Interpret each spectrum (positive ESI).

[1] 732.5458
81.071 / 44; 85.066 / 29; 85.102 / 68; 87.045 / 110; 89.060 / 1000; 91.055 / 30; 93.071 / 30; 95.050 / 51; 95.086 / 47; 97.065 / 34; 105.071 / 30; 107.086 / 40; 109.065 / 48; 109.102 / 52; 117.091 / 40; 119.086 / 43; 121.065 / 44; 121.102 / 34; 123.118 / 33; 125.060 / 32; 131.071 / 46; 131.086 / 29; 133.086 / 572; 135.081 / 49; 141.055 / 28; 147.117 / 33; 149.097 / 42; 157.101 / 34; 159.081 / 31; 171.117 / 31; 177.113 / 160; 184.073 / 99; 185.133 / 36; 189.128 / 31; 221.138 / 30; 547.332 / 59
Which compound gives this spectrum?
[M+NH4]+ of C36H74O13; a weak lead is CCCCCCCCCCCCOCCOCCOCCOCCOCCOCCOCCOCCOCCOCCOCCOCCO or something close to it. Likely class: Organooxygen compounds. Elutes at 10.5 min.
Assigned peaks: 81.071 C6H9+; 85.102 C6H13+; 87.045 C4H7O2+; 89.060 C4H9O2+; 95.050 C6H7O+; 95.086 C7H11+; 107.086 C8H11+; 109.065 C7H9O+; 109.102 C8H13+; 119.086 C9H11+; 121.065 C8H9O+; 131.071 C6H11O3+; 133.086 C6H13O3+; 135.081 C9H11O+; 149.097 C10H13O+; 177.113 C8H17O4+; 547.332 C24H51O13+
Possible structures for C36H74O13 [M+NH4]+ (probability): CCCCCCCCCCCCOCCOCCOCCOCCOCCOCCOCCOCCOCCOCCOCCOCCO 54%; CCCCCCCCCCCCC(O)COCCOCCOCCOCCOCCOCCOCCOCCOCCOCCOCCO 3%; something else 43%

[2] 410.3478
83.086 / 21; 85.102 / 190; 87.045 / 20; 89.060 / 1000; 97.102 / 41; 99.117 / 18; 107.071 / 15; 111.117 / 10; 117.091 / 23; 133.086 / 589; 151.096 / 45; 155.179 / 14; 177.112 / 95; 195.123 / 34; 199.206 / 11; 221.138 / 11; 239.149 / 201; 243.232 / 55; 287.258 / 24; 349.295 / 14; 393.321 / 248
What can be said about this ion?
[M+NH4]+ of C21H44O6; a weak lead is 2-[2-[2-[2-(2-undecoxyethoxy)ethoxy]ethoxy]ethoxy]ethanol, CCCCCCCCCCCOCCOCCOCCOCCOCCO or something close to it. Likely class: Organooxygen compounds. Elutes at 10.6 min.
Assigned peaks: 85.102 C6H13+; 97.102 C7H13+; 151.096 C6H15O4+; 239.149 C10H23O6+; 393.321 C21H45O6+
Possible structures for C21H44O6 [M+NH4]+ (probability): 2-[2-[2-[2-(2-undecoxyethoxy)ethoxy]ethoxy]ethoxy]ethanol, CCCCCCCCCCCOCCOCCOCCOCCOCCO 66%; CC(C)CCCCCCCCOCCOCCOCCOCCOCCO 5%; something else 29%

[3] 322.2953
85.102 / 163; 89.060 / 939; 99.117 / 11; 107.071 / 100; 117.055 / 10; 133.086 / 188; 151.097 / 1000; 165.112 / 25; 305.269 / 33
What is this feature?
[M+NH4]+ of C17H36O4; a weak lead is 2-[2-(2-undecoxyethoxy)ethoxy]ethanol, CCCCCCCCCCCOCCOCCOCCO or something close to it. Likely class: Organooxygen compounds. Elutes at 10.6 min.
Assigned peaks: 85.102 C6H13+; 107.071 C4H11O3+; 151.097 C6H15O4+
Possible structures for C17H36O4 [M+NH4]+ (probability): 2-[2-(2-undecoxyethoxy)ethoxy]ethanol, CCCCCCCCCCCOCCOCCOCCO 69%; 2-[2-[2-(9-methyldecoxy)ethoxy]ethoxy]ethanol, CC(C)CCCCCCCCOCCOCCOCCO 7%; something else 24%

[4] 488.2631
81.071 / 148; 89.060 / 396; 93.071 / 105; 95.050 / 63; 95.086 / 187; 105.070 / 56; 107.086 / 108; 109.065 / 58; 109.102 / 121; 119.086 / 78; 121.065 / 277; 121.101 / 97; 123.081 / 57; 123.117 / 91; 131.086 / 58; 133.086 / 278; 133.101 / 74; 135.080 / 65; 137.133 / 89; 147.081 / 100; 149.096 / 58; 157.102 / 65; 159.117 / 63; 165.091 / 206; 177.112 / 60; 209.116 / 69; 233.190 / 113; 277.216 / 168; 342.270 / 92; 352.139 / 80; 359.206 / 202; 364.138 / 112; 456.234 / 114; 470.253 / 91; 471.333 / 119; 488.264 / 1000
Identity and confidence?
Precursor loses H2O to 470.253. Tentative formulas, best first: C27H38NO7+, score 0.61; C25H39NNaO7+, score 0.15. If C27H38NO7+: fragment formulas: 470.253 C27H36NO6+, 359.206 C18H31O7+, 352.139 C17H22NO7+, 277.216 C18H29O2+, 233.190 C16H25O+, 165.091 C10H13O2+, 159.117 C12H15+, 157.102 C12H13+, 149.096 C10H13O+, 147.081 C10H11O+, 137.133 C10H17+, 135.080 C9H11O+, 133.101 C10H13+, 131.086 C10H11+, 123.117 C9H15+, 123.081 C8H11O+, 121.101 C9H13+, 121.065 C8H9O+, 119.086 C9H11+, 109.102 C8H13+, 109.065 C7H9O+, 107.086 C8H11+, 105.070 C8H9+, 95.086 C7H11+, 95.050 C6H7O+, 93.071 C7H9+, 81.071 C6H9+. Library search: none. Elutes at 10.5 min.

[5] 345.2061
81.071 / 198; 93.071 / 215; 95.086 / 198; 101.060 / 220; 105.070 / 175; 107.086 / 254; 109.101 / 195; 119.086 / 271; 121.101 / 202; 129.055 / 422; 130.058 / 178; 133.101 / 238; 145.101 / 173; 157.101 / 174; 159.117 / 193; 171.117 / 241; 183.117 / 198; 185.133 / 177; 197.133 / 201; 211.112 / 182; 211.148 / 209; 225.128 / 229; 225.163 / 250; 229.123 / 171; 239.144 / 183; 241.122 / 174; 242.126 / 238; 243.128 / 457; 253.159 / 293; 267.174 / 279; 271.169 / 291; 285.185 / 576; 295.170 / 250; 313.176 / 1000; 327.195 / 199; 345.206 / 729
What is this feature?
The ion is C21H29O4+. Elutes at 10.5 min.
Assigned peaks: 81.071 C6H9+; 93.071 C7H9+; 95.086 C7H11+; 101.060 C5H9O2+; 105.070 C8H9+; 107.086 C8H11+; 109.101 C8H13+; 119.086 C9H11+; 121.101 C9H13+; 129.055 C6H9O3+; 133.101 C10H13+; 145.101 C11H13+; 157.101 C12H13+; 159.117 C12H15+; 171.117 C13H15+; 183.117 C14H15+; 185.133 C14H17+; 197.133 C15H17+; 211.112 C15H15O+; 211.148 C16H19+; 225.128 C16H17O+; 225.163 C17H21+; 229.123 C15H17O2+; 239.144 C17H19O+; 241.122 C16H17O2+; 253.159 C18H21O+; 267.174 C19H23O+; 271.169 C18H23O2+; 285.185 C19H25O2+; 295.170 C20H23O2+; 327.195 C21H27O3+; 345.206 precursor

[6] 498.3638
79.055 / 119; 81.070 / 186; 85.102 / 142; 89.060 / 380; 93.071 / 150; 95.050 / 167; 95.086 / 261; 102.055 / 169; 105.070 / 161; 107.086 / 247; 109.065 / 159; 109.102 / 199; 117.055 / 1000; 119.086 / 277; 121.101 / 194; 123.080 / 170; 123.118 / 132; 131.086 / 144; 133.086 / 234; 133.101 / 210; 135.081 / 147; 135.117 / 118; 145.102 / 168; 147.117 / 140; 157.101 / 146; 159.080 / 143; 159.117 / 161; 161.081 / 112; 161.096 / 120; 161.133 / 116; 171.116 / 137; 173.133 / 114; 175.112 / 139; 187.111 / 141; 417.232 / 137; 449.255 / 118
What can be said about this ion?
Tentative composition C24H52NO9+. This spectrum alone may not be enough to confirm it. Elutes at 10.5 min.
Assigned peaks: 79.055 C6H7+; 81.070 C6H9+; 85.102 C6H13+; 89.060 C4H9O2+; 93.071 C7H9+; 95.050 C6H7O+; 95.086 C7H11+; 105.070 C8H9+; 107.086 C8H11+; 109.065 C7H9O+; 109.102 C8H13+; 117.055 C5H9O3+; 119.086 C9H11+; 121.101 C9H13+; 123.080 C8H11O+; 123.118 C9H15+; 131.086 C10H11+; 133.086 C6H13O3+; 133.101 C10H13+; 135.081 C9H11O+; 135.117 C10H15+; 145.102 C11H13+; 147.117 C11H15+; 157.101 C12H13+; 159.080 C11H11O+; 159.117 C12H15+; 161.081 C7H13O4+; 161.096 C11H13O+; 161.133 C12H17+; 173.133 C13H17+; 175.112 C12H15O+; 187.111 C13H15O+

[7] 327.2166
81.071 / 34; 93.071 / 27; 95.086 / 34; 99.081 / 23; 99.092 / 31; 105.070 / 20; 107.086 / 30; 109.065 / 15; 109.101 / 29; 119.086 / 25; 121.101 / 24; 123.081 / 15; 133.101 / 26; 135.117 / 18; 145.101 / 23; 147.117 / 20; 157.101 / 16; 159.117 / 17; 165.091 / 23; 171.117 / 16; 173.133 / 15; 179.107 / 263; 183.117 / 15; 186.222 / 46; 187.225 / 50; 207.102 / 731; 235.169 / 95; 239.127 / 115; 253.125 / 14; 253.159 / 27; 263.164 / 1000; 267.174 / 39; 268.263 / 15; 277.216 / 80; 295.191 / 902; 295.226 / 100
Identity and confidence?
Tentative composition C18H31O5+. Elutes at 10.6 min.
Assigned peaks: 179.107 C11H15O2+; 235.169 C15H23O2+; 263.164 C16H23O3+; 295.191 C17H27O4+

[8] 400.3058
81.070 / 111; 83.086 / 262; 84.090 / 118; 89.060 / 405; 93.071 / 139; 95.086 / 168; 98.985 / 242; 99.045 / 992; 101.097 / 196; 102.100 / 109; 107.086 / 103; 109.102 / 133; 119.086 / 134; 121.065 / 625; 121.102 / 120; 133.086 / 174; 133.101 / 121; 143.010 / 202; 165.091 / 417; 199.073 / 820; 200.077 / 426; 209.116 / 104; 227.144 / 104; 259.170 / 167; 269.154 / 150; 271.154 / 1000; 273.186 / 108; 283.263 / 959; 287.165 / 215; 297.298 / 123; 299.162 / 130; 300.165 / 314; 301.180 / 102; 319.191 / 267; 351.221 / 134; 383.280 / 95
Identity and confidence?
[M+NH4]+ of C22H38O5; a weak lead is Triton X-45(n=4), CC(C)(C)CC(C)(C)c1ccc(OCCOCCOCCOCCO)cc1 or something close to it. Elutes at 10.4 min.
Assigned peaks: 81.070 C6H9+; 83.086 C6H11+; 93.071 C7H9+; 95.086 C7H11+; 99.045 C5H7O2+; 101.097 C6H13O+; 107.086 C8H11+; 109.102 C8H13+; 119.086 C9H11+; 121.065 C8H9O+; 121.102 C9H13+; 133.101 C10H13+; 165.091 C10H13O2+; 271.154 C14H23O5+; 283.263 C18H35O2+; 383.280 C22H39O5+
Possible structures for C22H38O5 [M+NH4]+ (probability): Triton X-45(n=4), CC(C)(C)CC(C)(C)c1ccc(OCCOCCOCCOCCO)cc1 33%; something else 67%

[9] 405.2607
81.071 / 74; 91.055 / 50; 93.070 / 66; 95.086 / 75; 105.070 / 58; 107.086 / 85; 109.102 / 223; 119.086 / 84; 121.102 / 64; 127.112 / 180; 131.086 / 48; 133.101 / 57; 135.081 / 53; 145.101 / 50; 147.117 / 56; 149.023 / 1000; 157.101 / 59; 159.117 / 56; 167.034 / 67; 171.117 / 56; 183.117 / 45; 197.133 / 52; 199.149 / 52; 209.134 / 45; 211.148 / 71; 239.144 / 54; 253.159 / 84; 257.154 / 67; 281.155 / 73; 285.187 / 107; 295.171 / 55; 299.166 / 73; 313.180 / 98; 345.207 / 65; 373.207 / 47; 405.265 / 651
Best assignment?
Low-mass fragments fit 171.117 C13H15+, 159.117 C12H15+, 157.101 C12H13+, 147.117 C11H15+, 135.081 C9H11O+, 133.101 C10H13+, 127.112 C8H15O+, 121.102 C9H13+, 119.086 C9H11+, 109.102 C8H13+, 107.086 C8H11+, 105.070 C8H9+, 95.086 C7H11+, 93.070 C7H9+, 91.055 C7H7+, 81.071 C6H9+. Formula: undetermined. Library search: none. Elutes at 10.4 min.

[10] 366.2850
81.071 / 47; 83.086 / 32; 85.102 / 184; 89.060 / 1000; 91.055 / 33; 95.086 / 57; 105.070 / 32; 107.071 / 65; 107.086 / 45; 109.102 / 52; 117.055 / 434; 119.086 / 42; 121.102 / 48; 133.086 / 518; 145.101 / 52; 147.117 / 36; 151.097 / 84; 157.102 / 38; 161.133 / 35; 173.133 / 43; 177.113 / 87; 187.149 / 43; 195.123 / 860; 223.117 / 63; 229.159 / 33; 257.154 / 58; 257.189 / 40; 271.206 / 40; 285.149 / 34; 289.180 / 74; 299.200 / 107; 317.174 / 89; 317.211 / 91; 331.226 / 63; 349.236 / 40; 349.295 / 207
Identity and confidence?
Likely formula C18H36O6 ([M+NH4]+, ion C18H40NO6+). Elutes at 10.6 min.
Assigned peaks: 81.071 C6H9+; 85.102 C6H13+; 89.060 C4H9O2+; 95.086 C7H11+; 107.071 C4H11O3+; 107.086 C8H11+; 109.102 C8H13+; 117.055 C5H9O3+; 119.086 C9H11+; 121.102 C9H13+; 133.086 C6H13O3+; 145.101 C11H13+; 151.097 C6H15O4+; 173.133 C13H17+; 177.113 C8H17O4+; 187.149 C14H19+; 195.123 C8H19O5+

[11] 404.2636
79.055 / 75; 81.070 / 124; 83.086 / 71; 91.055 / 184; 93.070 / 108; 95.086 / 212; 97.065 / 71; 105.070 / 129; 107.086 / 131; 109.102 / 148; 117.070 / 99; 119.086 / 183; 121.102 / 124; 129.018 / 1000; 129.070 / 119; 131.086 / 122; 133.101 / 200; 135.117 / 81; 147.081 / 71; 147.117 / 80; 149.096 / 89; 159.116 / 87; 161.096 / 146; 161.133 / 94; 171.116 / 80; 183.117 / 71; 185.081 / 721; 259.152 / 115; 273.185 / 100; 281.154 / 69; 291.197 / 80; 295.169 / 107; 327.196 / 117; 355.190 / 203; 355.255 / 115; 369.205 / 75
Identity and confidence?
Low-mass fragments fit 161.133 C12H17+, 149.096 C10H13O+, 147.117 C11H15+, 135.117 C10H15+, 133.101 C10H13+, 131.086 C10H11+, 129.070 C10H9+, 129.018 C5H5O4+, 121.102 C9H13+, 119.086 C9H11+, 117.070 C9H9+, 109.102 C8H13+, 107.086 C8H11+, 105.070 C8H9+, 97.065 C6H9O+, 95.086 C7H11+, 93.070 C7H9+, 91.055 C7H7+, 83.086 C6H11+, 81.070 C6H9+, 79.055 C6H7+. Possible markers: 91.055 (benzyl or tropylium). Formula: undetermined. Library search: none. Elutes at 10.5 min.

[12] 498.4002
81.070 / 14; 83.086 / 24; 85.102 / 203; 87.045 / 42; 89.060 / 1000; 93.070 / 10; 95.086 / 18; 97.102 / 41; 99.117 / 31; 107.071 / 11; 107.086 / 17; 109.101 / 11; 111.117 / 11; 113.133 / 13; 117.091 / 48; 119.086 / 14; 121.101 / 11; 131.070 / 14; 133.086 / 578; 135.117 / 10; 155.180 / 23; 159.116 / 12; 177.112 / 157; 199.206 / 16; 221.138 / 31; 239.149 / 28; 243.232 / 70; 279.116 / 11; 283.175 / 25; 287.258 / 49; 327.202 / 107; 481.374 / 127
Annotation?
[M+NH4]+ of C25H52O8; a weak lead is CCCCCCCCCCCOCCOCCOCCOCCOCCOCCOCCO or something close to it. Likely class: Organooxygen compounds. Elutes at 10.6 min.
Assigned peaks: 85.102 C6H13+; 87.045 C4H7O2+; 89.060 C4H9O2+; 97.102 C7H13+; 117.091 C6H13O2+; 133.086 C6H13O3+; 177.112 C8H17O4+; 243.232 C15H31O2+; 327.202 C14H31O8+; 481.374 C25H53O8+
Possible structures for C25H52O8 [M+NH4]+ (probability): CCCCCCCCCCCOCCOCCOCCOCCOCCOCCOCCO 55%; something else 45%

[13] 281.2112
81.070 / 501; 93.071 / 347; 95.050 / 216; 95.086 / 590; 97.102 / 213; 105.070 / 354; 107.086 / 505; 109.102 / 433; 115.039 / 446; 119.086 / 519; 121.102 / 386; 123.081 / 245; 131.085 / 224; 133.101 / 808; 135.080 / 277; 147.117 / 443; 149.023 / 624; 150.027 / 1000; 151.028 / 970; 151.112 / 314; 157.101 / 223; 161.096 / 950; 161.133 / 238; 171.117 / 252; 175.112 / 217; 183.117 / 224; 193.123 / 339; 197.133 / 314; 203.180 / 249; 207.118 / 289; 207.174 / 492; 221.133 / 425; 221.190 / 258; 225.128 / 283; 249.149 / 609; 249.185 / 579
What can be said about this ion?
Tentative composition C17H29O3+. Elutes at 10.6 min.
Assigned peaks: 81.070 C6H9+; 93.071 C7H9+; 95.050 C6H7O+; 95.086 C7H11+; 97.102 C7H13+; 105.070 C8H9+; 107.086 C8H11+; 109.102 C8H13+; 115.039 C5H7O3+; 119.086 C9H11+; 121.102 C9H13+; 123.081 C8H11O+; 131.085 C10H11+; 133.101 C10H13+; 135.080 C9H11O+; 147.117 C11H15+; 151.112 C10H15O+; 161.133 C12H17+; 183.117 C14H15+; 193.123 C12H17O2+; 197.133 C15H17+; 203.180 C15H23+; 207.174 C14H23O+; 221.190 C15H25O+; 249.185 C16H25O2+

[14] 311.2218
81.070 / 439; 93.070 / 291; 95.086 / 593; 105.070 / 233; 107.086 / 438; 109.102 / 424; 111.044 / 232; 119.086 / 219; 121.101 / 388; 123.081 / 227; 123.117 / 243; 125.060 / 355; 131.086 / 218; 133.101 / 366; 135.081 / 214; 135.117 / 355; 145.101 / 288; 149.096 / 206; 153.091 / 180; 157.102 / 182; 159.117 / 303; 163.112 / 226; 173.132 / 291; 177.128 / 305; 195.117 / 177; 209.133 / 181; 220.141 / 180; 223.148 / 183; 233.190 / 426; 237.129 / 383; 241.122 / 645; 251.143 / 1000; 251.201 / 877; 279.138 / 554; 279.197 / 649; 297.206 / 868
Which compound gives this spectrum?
The ion is C18H31O4+. Elutes at 10.5 min.
Assigned peaks: 81.070 C6H9+; 93.070 C7H9+; 95.086 C7H11+; 105.070 C8H9+; 107.086 C8H11+; 109.102 C8H13+; 111.044 C6H7O2+; 119.086 C9H11+; 121.101 C9H13+; 123.081 C8H11O+; 123.117 C9H15+; 125.060 C7H9O2+; 131.086 C10H11+; 133.101 C10H13+; 135.081 C9H11O+; 135.117 C10H15+; 145.101 C11H13+; 149.096 C10H13O+; 153.091 C9H13O2+; 157.102 C12H13+; 159.117 C12H15+; 163.112 C11H15O+; 177.128 C12H17O+; 195.117 C15H15+; 209.133 C16H17+; 223.148 C17H19+; 233.190 C16H25O+; 251.201 C16H27O2+; 297.206 C17H29O4+

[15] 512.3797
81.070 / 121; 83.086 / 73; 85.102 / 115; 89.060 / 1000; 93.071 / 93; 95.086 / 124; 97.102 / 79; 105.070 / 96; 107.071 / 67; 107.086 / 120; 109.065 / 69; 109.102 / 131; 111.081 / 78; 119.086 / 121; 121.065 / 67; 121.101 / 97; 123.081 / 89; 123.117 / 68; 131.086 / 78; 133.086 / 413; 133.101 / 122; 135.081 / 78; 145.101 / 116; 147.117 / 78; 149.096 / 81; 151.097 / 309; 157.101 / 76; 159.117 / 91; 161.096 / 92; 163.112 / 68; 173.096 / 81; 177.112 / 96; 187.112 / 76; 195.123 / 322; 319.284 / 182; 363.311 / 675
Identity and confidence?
Tentative composition C25H54NO9+. Elutes at 10.4 min.
Assigned peaks: 81.070 C6H9+; 83.086 C6H11+; 85.102 C6H13+; 89.060 C4H9O2+; 93.071 C7H9+; 95.086 C7H11+; 97.102 C7H13+; 105.070 C8H9+; 107.071 C4H11O3+; 107.086 C8H11+; 109.065 C7H9O+; 109.102 C8H13+; 111.081 C7H11O+; 119.086 C9H11+; 121.065 C8H9O+; 121.101 C9H13+; 123.081 C8H11O+; 123.117 C9H15+; 131.086 C10H11+; 133.086 C6H13O3+; 133.101 C10H13+; 135.081 C9H11O+; 145.101 C11H13+; 147.117 C11H15+; 149.096 C10H13O+; 151.097 C6H15O4+; 157.101 C12H13+; 159.117 C12H15+; 161.096 C11H13O+; 163.112 C11H15O+; 173.096 C12H13O+; 177.112 C8H17O4+; 187.112 C13H15O+; 195.123 C8H19O5+; 319.284 C18H39O4+; 363.311 C20H43O5+

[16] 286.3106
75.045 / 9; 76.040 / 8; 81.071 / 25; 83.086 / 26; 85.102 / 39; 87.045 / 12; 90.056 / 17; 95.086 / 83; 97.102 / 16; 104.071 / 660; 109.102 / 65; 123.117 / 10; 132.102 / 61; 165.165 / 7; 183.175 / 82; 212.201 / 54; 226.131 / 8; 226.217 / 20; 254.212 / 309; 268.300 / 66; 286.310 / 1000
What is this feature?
The ion is C18H40NO+. This scan alone may not settle the call. Elutes at 10.4 min.

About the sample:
Source given for the study: environmental samples
Mass spectrometer: Q Exactive
Preparation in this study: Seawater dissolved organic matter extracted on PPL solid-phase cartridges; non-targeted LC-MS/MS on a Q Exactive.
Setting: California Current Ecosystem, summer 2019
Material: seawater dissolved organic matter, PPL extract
Extract: PPL solid-phase extraction
Study: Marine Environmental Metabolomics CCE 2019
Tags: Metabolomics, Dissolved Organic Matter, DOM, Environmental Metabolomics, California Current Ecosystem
